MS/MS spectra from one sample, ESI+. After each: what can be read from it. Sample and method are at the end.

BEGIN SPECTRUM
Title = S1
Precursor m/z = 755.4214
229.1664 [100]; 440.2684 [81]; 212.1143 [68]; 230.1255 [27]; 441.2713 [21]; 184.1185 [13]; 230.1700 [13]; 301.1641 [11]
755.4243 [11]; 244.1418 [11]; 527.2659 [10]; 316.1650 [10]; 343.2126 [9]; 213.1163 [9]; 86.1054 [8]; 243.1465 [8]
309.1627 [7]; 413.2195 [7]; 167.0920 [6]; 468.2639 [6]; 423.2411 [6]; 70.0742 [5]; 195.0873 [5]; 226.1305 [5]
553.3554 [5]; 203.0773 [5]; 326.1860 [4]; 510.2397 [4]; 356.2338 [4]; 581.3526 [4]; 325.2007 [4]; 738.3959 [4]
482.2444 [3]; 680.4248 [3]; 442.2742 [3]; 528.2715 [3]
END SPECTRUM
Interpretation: Not annotated. Eluted at 3.3 min.

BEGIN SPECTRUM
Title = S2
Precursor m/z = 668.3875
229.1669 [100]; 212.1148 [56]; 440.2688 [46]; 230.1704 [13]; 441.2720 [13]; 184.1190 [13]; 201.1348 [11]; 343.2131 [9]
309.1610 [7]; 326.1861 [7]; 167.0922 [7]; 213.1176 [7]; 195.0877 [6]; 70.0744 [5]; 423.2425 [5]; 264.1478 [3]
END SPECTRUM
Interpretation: Not annotated. Eluted at 3.3 min.

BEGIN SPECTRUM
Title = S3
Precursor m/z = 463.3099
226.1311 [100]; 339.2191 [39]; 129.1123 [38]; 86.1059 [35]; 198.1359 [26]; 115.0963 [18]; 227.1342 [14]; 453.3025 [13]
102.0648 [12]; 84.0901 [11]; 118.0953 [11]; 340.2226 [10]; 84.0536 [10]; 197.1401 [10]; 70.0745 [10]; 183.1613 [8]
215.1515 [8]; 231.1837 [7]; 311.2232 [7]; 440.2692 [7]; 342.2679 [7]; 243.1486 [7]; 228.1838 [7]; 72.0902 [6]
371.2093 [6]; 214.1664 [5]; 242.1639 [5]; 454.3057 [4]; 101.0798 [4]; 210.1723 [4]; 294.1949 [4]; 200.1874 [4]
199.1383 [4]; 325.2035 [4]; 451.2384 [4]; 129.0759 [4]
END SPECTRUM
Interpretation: Unassigned. Eluted at 3.4 min.

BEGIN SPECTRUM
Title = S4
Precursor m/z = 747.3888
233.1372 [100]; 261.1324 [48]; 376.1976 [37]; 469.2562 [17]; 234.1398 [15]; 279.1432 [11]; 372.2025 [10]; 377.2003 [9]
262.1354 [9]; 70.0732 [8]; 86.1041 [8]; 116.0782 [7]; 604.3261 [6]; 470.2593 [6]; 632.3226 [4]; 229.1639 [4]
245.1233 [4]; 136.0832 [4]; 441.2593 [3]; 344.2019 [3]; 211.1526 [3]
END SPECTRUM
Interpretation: Unassigned. Eluted at 4.0 min.

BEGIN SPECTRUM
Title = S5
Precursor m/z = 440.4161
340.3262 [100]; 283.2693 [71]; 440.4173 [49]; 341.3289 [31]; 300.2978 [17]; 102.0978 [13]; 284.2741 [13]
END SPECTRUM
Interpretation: Tentative composition C27H54NO3+. A better scan would help confirm this. Much of the strong signal is not assigned to this ion. Eluted at 5.9 min.

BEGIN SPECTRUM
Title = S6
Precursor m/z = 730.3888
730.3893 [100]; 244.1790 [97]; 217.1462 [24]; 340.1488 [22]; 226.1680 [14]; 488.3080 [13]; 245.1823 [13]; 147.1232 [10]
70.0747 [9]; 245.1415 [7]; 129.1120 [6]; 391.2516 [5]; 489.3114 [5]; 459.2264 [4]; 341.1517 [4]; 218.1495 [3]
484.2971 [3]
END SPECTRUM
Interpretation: No confident match or formula. Eluted at 3.4 min.

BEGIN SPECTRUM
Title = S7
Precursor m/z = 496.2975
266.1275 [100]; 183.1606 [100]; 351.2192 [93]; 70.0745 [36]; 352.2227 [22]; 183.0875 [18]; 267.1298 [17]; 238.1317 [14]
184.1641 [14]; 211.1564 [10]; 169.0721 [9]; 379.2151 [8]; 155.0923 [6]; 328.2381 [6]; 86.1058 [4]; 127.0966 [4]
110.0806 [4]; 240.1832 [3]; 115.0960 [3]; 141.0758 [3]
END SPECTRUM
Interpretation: Unknown. Eluted at 3.3 min.

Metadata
Organism or sample type: Staphylococcus aureus
MS platform: maXis
Preparation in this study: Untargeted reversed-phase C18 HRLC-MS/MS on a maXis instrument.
Sample: method: RP-C18 untargeted LC-MS/MS, maXis; medium: RPMI
Study: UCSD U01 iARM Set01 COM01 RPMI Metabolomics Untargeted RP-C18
Keywords: UCSD U01
MassIVE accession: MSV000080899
